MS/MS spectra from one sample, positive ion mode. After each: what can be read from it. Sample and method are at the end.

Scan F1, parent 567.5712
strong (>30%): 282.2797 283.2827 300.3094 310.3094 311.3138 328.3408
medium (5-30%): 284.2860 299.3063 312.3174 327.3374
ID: Ion formula C36H73N2O2+; adduct and structure open. The selected precursor is its M+2 isotope peak. It comes off at 60.3 min.

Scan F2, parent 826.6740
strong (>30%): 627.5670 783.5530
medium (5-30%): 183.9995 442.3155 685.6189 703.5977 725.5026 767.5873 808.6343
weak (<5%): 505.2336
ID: Tentative composition C48H92NO9+. This scan alone may not settle the call. It comes off at 60.5 min.

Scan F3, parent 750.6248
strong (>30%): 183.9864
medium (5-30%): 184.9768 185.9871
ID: Tentative composition C42H87NO7P+. The selected precursor is its M+2 isotope peak. It comes off at 60.7 min.

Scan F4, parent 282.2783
strong (>30%): 247.2425 [C18H31+ loss of H2O + NH3] 265.2530 [C18H33O+ loss of NH3] 282.2795 [precursor]
medium (5-30%): 95.0854 [C7H11+] 97.1011 [C7H13+] 111.1169 [C8H15+] 114.0915 [C6H12NO+] 128.1072 [C7H14NO+] 135.1170 [C10H15+] 149.1328 [C11H17+]
ID: Tentatively the lipid FA 18:1 amide (C18H35NO, [M+H]+). (p = 0.61). It comes off at 59.7 min.

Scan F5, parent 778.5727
strong (>30%): 387.3276 [C26H43O2+] 392.3452
medium (5-30%): 420.3607 [C23H51NO3P+] 637.6440 734.6202 735.6032 760.6442
weak (<5%): 359.3119
ID: Ion formula C45H81NO7P+; adduct and structure open. Class: Glycerophospholipids. This scan alone may not settle the call. (p = 0.98). It comes off at 59.7 min.

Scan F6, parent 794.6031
strong (>30%): 146.9820 [C2H5NaO4P+] 184.0735 735.5306 [C41H77NaO7P+ loss of C3H9N]
medium (5-30%): 95.0854 [C7H11+] 279.2686 [C19H35O+] 307.2999 [C21H39O+] 589.5558 611.5386 736.5332 794.6051 [precursor]
ID: Tentatively the lipid PC O-36:2 (C44H86NO7P, [M+Na]+). (p = 0.66). It comes off at 60.6 min.

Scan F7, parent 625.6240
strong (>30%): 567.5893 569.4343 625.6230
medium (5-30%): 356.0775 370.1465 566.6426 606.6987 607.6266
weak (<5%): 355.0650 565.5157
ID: Reads as inorganic or metal-containing ion. This scan alone may not settle the call. (p = 0.78). It comes off at 60.4 min.

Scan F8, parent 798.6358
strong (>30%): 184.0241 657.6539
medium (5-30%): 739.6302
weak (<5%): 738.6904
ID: Tentative composition C46H89NO7P+. This scan alone may not settle the call. It comes off at 60.3 min.

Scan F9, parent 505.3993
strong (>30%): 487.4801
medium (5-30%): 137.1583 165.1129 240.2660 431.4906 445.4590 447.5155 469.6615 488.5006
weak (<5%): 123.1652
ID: Tentative composition C30H53N2O4+. This scan alone may not settle the call. It comes off at 60.0 min.

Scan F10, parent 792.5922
strong (>30%): 184.0735 [C5H15NO4P+] 387.2898 [C25H39O3+]
medium (5-30%): 185.0772 186.0779 308.3314 [C21H42N+] 361.2741 [C23H37O3+] 406.3087 [C21H45NO4P+] 432.3242 [C23H47NO4P+] 607.5577 733.5143
ID: Tentative composition C46H83NO7P+. (p = 0.80). It comes off at 60.0 min.

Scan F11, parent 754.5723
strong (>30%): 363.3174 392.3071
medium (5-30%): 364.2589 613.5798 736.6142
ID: Tentative composition C43H81NO7P+. This scan alone may not settle the call. (p = 0.75). It comes off at 59.6 min.

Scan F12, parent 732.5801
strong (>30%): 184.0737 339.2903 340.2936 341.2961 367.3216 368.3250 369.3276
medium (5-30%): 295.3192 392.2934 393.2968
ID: No formula scored well. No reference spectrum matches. It comes off at 60.5 min.

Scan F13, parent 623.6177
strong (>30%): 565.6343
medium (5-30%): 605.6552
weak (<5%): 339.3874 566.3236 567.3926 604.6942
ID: Tentative composition C38H79N4O2+. This scan alone may not settle the call. Much of the strong signal is not assigned to this ion. It comes off at 60.2 min.

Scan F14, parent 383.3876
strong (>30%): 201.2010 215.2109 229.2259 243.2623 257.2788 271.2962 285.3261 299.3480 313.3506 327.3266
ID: Tentative composition C25H51O2+. Much of the strong signal is not assigned to this ion. It comes off at 59.8 min.

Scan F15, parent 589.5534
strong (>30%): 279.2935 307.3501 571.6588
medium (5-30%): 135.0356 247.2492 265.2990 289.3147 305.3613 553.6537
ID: Ion formula C39H73O3+; adduct and structure open. This scan alone may not settle the call. It comes off at 60.5 min.

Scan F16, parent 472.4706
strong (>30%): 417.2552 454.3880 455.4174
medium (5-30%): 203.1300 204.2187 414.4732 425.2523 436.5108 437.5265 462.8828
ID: Tentative composition C29H62NO3+. This scan alone may not settle the call. Much of the strong signal is not assigned to this ion. It comes off at 59.9 min.

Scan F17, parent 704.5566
strong (>30%): 184.0735 [C5H15NO4P+] 294.3159 [C20H40N+] 313.2740 [C19H37O3+]
medium (5-30%): 95.0854 [C7H11+] 109.1012 [C8H13+] 257.2479 [C16H33O2+] 266.2850 [C18H36N+] 341.3052 [C21H41O3+] 392.2928 [C20H43NO4P+]
weak (<5%): 97.1011 [C7H13+]
ID: Tentatively the lipid PE O-34:1 (C39H78NO7P, [M+H]+). (p = 0.52). It comes off at 60.7 min.

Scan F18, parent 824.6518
strong (>30%): 183.9781 683.6483 [C43H88O3P+] 765.6141 [C46H86O6P+ loss of C2H5NO]
medium (5-30%): 184.9544 641.5955
weak (<5%): 764.7433 781.5548
ID: Ion formula C48H91NO7P+; adduct and structure open. Class: Glycerophospholipids. This scan alone may not settle the call. (p = 0.91). It comes off at 60.2 min.

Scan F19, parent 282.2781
strong (>30%): 247.2424 [C18H31+ loss of H2O + NH3] 265.2530 [C18H33O+ loss of NH3] 282.2795 [precursor]
medium (5-30%): 95.0854 [C7H11+] 97.1011 [C7H13+] 111.1169 [C8H15+] 114.0914 [C6H12NO+] 128.1071 [C7H14NO+] 135.1170 [C10H15+] 149.1327 [C11H17+]
ID: Tentatively the lipid FA 18:1 amide (C18H35NO, [M+H]+). (p = 0.62). It comes off at 60.7 min.

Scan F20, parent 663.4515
strong (>30%): 495.2663 [C30H40O4P+] 551.3290 [C34H48O4P+]
medium (5-30%): 439.2038 [C26H32O4P+] 607.3916 [C38H56O4P+ loss of C4H8]
ID: [M+H]+ of C42H63O4P; probably Tris(2,4-di-tert-butylphenyl)phosphate, CC(C)(C)c1ccc(OP(=O)(Oc2ccc(C(C)(C)C)cc2C(C)(C)C)Oc2ccc(C(C)(C)C)cc2C(C)(C)C)c(C(C)(C)C)c1 or a near isomer. (p = 0.75). It comes off at 59.8 min.
Candidates for C42H63O4P [M+H]+, with the chance of each: 0.40 Tris(2,4-di-tert-butylphenyl)phosphate, CC(C)(C)c1ccc(OP(=O)(Oc2ccc(C(C)(C)C)cc2C(C)(C)C)Oc2ccc(C(C)(C)C)cc2C(C)(C)C)c(C(C)(C)C)c1; 0.04 tris(3,5-ditert-butylphenyl) phosphate, CC(C)(C)c1cc(OP(=O)(Oc2cc(C(C)(C)C)cc(C(C)(C)C)c2)Oc2cc(C(C)(C)C)cc(C(C)(C)C)c2)cc(C(C)(C)C)c1; 0.56 none of these

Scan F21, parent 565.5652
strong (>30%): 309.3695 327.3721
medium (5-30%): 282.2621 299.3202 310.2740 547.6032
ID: Ion formula C36H73N2O2+; adduct and structure open. This scan alone may not settle the call. Much of the strong signal is not assigned to this ion. It comes off at 60.2 min.

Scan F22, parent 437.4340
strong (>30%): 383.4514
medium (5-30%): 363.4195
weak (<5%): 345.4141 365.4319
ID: Tentative composition C29H57O2+. Another ion of the same compound would help confirm this. Much of the strong signal is not assigned to this ion. It comes off at 59.8 min.

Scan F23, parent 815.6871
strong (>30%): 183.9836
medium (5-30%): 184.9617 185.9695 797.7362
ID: Tentative composition C47H94N2O6P+. The selected precursor is its M+2 isotope peak. It comes off at 60.8 min.

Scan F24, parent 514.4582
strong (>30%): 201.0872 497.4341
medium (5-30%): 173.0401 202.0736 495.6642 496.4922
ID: Ion formula C32H61NNaO2+; adduct and structure open. Another ion of the same compound would help confirm this. It comes off at 60.0 min.

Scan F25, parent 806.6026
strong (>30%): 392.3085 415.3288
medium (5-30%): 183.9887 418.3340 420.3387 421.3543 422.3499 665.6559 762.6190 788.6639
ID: Tentative composition C47H85NO7P+. It comes off at 60.8 min.

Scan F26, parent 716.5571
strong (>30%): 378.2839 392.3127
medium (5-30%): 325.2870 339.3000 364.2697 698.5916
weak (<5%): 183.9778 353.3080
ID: Tentative composition C40H79NO7P+. It comes off at 59.8 min.

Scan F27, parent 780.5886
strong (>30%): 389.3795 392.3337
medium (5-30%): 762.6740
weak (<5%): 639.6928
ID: Tentative composition C45H83NO7P+. It comes off at 60.6 min.

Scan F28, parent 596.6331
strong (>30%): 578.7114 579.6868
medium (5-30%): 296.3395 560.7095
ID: Tentative composition C39H82NO2+. It comes off at 60.1 min.

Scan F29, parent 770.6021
strong (>30%): 184.0736 565.5563 [C37H73O3+] 711.5306 [C39H77NaO7P+ loss of C3H9N]
medium (5-30%): 146.9821 [C2H5NaO4P+] 587.5385 712.5344 770.6039 [precursor]
weak (<5%): 566.5596
ID: Tentative composition C42H86NNaO7P+. Class: Glycerophospholipids. (p = 0.81). It comes off at 60.8 min.

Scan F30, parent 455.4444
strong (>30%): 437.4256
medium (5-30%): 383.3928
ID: Tentative composition C29H59O3+. This scan alone may not settle the call. Much of the strong signal is not assigned to this ion. It comes off at 59.8 min.

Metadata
Organism or sample type: Homo sapiens
Mass spectrometer: LTQ Orbitrap Velos
Study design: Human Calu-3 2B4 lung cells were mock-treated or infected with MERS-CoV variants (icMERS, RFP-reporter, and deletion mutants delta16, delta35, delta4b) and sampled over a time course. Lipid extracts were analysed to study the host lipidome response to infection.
Sample: treatment: mock infection; time: 12 hours; method: lipidomics, positive mode; material: Calu-3 2B4 cells
Project: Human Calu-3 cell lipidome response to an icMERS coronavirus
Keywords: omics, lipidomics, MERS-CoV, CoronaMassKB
